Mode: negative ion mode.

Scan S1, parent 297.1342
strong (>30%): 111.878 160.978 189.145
Composition C15H21O6-; not identified further. A better scan would help confirm this. The spectrum may be mixed. Retention 6.2 min. CE 30.

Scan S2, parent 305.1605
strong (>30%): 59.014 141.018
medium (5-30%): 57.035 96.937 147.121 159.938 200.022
Tentative composition C14H25O7-. A better scan would help confirm this. The spectrum may be mixed. Retention 6.2 min. CE 30.

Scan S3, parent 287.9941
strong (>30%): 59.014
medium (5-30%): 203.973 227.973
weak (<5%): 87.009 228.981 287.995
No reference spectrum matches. Tentative formulas, best first: C8H8N3O5P2- 0.73; C6H11NO8PS- 0.12. Top candidate: [M-H]- of C8H9N3O5P2. Under C8H8N3O5P2-: assigned ions: 227.973 C6H4N3O3P2-, 203.973 C4H4N3O3P2-, 59.014 C2H3O2-. Neutral losses: C2H4O2 to 227.973. Retention 6.2 min. CE 30.

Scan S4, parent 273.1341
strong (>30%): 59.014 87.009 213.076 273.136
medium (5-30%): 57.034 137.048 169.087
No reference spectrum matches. No formula scored well. The spectrum may be mixed. Retention 6.2 min. CE 30.

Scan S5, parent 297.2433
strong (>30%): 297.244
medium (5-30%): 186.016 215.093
Composition C18H33O3-; not identified further. A better scan would help confirm this. Retention 6.2 min. CE 30.

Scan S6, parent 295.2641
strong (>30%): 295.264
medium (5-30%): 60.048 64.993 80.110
Tentative composition C19H35O2-. A better scan would help confirm this. The spectrum may be mixed. Retention 6.2 min. CE 30.

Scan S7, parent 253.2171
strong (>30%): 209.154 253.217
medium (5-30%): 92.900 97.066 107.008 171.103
Likely formula C16H30O2 ([M-H]-, ion C16H29O2-). The spectrum may be mixed. Retention 6.2 min. CE 30.
Peak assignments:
  m/z 97.066 C6H9O- (C10H20O lost)
  m/z 209.154 C13H21O2- (C3H8 lost)
  m/z 253.217 C16H29O2- precursor

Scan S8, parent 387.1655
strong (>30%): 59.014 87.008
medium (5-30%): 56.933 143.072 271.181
Tentative composition C18H27O9-. The spectrum may be mixed. Retention 6.2 min. CE 30.
Peak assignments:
  m/z 59.014 C2H3O2-
  m/z 87.008 C3H3O3-

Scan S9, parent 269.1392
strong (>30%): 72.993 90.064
Composition C14H21O5-; not identified further. A better scan would help confirm this. The spectrum may be mixed. Retention 6.2 min. CE 30.
Peak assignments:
  m/z 72.993 C2HO3- (C12H20O2 lost)

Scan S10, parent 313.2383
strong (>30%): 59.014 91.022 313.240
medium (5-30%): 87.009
Tentative composition C18H33O4-. The spectrum may be mixed. Retention 6.2 min. CE 30.
Peak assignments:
  m/z 59.014 C2H3O2-
  m/z 87.009 C3H3O3-
  m/z 313.240 C18H33O4- precursor

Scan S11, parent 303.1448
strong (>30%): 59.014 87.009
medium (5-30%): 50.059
Composition C14H23O7-; not identified further. A better scan would help confirm this. The spectrum may be mixed. Retention 6.2 min. CE 30.
Peak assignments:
  m/z 59.014 C2H3O2-
  m/z 87.009 C3H3O3-

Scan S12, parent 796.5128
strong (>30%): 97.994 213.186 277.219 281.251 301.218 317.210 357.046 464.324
Tentative composition C43H75NO10P-. Retention 6.2 min. CE 30.

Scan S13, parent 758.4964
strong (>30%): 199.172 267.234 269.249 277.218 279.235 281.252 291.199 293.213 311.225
Likely the lipid PE 34:3 (C39H72NO8P, [M+HCOO]-). A better scan would help confirm this. Retention 6.2 min. CE 30.
Peak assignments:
  m/z 267.234 C17H31O2-
  m/z 269.249 C17H33O2-
  m/z 277.218 C18H29O2-
  m/z 291.199 C21H25N-•
  m/z 293.213 C18H29O3-
  m/z 311.225 C21H29NO-•

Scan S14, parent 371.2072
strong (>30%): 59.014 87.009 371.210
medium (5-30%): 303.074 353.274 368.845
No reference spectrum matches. No formula scored well. The spectrum may be mixed. Retention 6.2 min. CE 30.

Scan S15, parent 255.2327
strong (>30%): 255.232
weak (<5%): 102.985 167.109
Composition C16H31O2-; not identified further. A better scan would help confirm this. Retention 6.2 min. CE 30.

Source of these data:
Organism or sample type: Caenorhabditis elegans
MS platform: Thermo Orbitrap ID-X Tribrid
Study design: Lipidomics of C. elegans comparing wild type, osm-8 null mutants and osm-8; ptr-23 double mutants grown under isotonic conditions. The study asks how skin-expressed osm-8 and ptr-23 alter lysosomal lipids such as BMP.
Genotype: wild type
Medium: NGM plates with OP50, 51 mM NaCl
Material: whole worms (day 1 adults)
Time: day 1 adult
Method: negative mode lipidomics, C18
Dataset: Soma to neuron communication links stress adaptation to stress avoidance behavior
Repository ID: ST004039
